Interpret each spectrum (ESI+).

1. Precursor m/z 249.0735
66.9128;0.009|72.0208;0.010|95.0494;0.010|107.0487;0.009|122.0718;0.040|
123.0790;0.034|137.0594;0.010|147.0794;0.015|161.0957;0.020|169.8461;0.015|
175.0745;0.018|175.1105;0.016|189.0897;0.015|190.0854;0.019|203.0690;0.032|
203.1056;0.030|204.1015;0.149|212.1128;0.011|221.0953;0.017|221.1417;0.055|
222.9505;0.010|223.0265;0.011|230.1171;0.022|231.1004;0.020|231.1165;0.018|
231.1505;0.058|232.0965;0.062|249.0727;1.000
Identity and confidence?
The ion is C11H14NaO5+. Another ion of the same compound would help confirm this. Eluted at 261 s.

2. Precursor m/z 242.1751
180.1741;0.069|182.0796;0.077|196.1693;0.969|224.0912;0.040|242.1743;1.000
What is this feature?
Ion C13H24NO3+, likely [M+H]+ of C13H23NO3; structure open. Eluted at 250 s.
Assigned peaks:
- 180.1741 C12H22N+ (CH2O3 lost)
- 196.1693 C12H22NO+ (CH2O2 lost)
- 242.1743 C13H24NO3+ (precursor)

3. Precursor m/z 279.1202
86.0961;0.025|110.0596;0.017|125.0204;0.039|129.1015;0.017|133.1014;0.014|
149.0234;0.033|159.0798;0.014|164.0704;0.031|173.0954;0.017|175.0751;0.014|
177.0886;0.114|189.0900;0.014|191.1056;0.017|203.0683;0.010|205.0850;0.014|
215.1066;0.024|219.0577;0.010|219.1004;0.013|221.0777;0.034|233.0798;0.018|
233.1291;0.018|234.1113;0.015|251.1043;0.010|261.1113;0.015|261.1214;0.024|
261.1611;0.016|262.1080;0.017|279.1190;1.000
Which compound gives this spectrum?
By mass alone: 133.1014 C10H13+, 110.0596 C6H8NO+, 86.0961 C5H12N+. Possible markers: 86.0961 (leucine or isoleucine immonium). Eluted at 285 s.

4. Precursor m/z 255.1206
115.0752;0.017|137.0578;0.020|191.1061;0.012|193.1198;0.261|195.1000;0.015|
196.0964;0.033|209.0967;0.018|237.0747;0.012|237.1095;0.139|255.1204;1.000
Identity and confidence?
Best ion formula, uncertain: C11H20NaO5+. Eluted at 253 s.
Assigned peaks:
- 115.0752 C6H11O2+
- 137.0578 C6H10NaO2+
- 193.1198 C10H18NaO2+ (CH2O3 lost)
- 237.1095 C11H18NaO4+ (H2O lost)
- 255.1204 C11H20NaO5+ (precursor)

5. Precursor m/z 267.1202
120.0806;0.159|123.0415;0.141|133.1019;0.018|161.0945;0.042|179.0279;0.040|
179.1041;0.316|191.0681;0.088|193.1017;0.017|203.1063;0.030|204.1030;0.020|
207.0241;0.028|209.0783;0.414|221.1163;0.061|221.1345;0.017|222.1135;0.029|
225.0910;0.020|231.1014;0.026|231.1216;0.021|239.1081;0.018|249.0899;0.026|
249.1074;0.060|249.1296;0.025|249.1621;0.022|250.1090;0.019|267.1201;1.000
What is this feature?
By mass alone: 120.0806 C8H10N+. Possible markers: 120.0806 (phenylalanine immonium). Eluted at 258 s.

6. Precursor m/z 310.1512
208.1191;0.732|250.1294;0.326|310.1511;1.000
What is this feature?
Best ion formula, uncertain: C13H20N5O4+. Eluted at 298 s.
Assigned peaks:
- 208.1191 C9H14N5O+
- 250.1294 C11H16N5O2+ (C2H4O2 lost)
- 310.1511 C13H20N5O4+ (precursor)

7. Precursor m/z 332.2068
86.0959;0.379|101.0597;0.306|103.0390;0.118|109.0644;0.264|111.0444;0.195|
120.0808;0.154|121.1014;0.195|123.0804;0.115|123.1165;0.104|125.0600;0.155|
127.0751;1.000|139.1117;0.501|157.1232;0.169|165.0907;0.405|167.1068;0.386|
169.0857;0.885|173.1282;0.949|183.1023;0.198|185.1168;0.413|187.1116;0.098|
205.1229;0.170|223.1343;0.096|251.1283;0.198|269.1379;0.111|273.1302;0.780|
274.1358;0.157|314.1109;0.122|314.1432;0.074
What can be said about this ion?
Best ion formula, uncertain: C16H30NO6+. Eluted at 276 s.
Assigned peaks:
- 101.0597 C5H9O2+
- 103.0390 C4H7O3+
- 109.0644 C7H9O+
- 111.0444 C6H7O2+
- 121.1014 C9H13+
- 123.0804 C8H11O+
- 123.1165 C9H15+
- 125.0600 C7H9O2+
- 127.0751 C7H11O2+
- 139.1117 C9H15O+
- 165.0907 C10H13O2+
- 167.1068 C10H15O2+
- 169.0857 C9H13O3+
- 185.1168 C10H17O3+
- 187.1116 C13H15O+
- 251.1283 C14H19O4+ (C2H11NO2 lost)
- 269.1379 C14H21O5+ (C2H9NO lost)

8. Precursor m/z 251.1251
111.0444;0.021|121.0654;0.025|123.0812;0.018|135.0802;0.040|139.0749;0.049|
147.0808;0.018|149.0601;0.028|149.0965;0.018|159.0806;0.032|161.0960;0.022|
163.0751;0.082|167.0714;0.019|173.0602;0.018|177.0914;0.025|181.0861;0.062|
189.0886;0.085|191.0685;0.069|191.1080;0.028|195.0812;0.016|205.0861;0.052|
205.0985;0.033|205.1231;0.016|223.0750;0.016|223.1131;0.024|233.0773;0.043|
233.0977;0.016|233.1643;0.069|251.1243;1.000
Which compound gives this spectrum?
By mass alone: 111.0444 C6H7O2+. Eluted at 281 s.

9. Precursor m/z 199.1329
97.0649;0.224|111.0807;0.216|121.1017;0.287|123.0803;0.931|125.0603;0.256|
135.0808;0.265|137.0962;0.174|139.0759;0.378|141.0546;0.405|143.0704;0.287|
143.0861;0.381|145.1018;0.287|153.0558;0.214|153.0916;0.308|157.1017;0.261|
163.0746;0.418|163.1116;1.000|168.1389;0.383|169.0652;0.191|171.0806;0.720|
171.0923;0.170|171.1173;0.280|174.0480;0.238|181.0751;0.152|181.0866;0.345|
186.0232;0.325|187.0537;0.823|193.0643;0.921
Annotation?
Best ion formula, uncertain: C11H19O3+. Eluted at 260 s.

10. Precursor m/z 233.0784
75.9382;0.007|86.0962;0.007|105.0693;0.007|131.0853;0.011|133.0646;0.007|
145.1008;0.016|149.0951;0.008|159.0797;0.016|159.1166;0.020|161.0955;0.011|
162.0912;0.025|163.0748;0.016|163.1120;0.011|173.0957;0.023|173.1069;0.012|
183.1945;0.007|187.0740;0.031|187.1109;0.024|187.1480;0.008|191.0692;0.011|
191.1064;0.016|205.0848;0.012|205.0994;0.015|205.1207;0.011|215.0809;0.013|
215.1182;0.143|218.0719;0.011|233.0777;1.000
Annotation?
The ion is C11H14NaO4+. Another ion of the same compound would help confirm this. Eluted at 275 s.

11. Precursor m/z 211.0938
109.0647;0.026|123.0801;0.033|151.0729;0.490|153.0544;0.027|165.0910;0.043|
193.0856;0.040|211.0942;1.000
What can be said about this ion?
Candidate ion formulas, none certain: C9H16NaO4+ (score 0.15, explains 57%). Neutral losses: C2H4O2 to 151.0729. By mass alone: 153.0544 C8H9O3+. Eluted at 297 s.

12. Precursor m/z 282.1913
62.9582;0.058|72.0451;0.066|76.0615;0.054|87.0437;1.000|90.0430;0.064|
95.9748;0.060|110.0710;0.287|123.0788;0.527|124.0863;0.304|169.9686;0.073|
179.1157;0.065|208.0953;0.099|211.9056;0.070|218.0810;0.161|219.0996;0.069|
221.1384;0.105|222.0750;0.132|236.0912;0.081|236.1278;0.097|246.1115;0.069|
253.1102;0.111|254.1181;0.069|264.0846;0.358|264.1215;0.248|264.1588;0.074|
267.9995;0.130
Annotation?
Best ion formula, uncertain: C12H28NO6+. The call may need more than this one scan. Eluted at 250 s.

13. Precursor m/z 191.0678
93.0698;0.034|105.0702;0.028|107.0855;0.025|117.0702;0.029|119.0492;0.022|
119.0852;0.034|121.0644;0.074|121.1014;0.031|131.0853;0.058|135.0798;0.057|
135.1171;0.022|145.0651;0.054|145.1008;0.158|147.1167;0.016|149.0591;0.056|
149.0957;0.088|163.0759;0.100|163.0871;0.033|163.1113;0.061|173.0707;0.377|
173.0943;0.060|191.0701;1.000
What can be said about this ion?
By mass alone: 121.0644 C8H9O+, 119.0852 C9H11+, 107.0855 C8H11+, 105.0702 C8H9+, 93.0698 C7H9+. Eluted at 287 s.

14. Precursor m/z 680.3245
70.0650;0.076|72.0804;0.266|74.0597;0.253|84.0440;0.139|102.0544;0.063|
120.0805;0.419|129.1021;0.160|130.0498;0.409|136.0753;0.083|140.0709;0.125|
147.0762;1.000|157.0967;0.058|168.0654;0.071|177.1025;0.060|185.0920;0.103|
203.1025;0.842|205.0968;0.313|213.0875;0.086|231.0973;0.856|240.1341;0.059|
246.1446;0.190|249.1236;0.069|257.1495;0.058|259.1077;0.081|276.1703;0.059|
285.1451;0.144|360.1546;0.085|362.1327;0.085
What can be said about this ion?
By mass alone: 168.0654 C8H10NO3+, 157.0967 C7H13N2O2+, 147.0762 C5H11N2O3+, 140.0709 C7H10NO2+, 136.0753 C8H10NO+, 130.0498 C5H8NO3+, 129.1021 C6H13N2O+, 120.0805 C8H10N+, 102.0544 C4H8NO2+, 84.0440 C4H6NO+, 74.0597 C3H8NO+, 72.0804 C4H10N+, 70.0650 C4H8N+. Possible markers: 120.0805 (phenylalanine immonium). Eluted at 282 s.

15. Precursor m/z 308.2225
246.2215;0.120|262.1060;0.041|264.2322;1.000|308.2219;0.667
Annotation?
Best ion formula, uncertain: C18H30NO3+. Eluted at 301 s.
Assigned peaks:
- 246.2215 C17H28N+ (CH2O3 lost)
- 264.2322 C17H30NO+ (CO2 lost)
- 308.2219 C18H30NO3+ (precursor)

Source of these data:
Mass spectrometer: LTQ Orbitrap Elite
Run type: blank
Dataset: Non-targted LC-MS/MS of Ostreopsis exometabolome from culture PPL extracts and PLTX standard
Tags: Ostreopsis, DOM, exometabolome
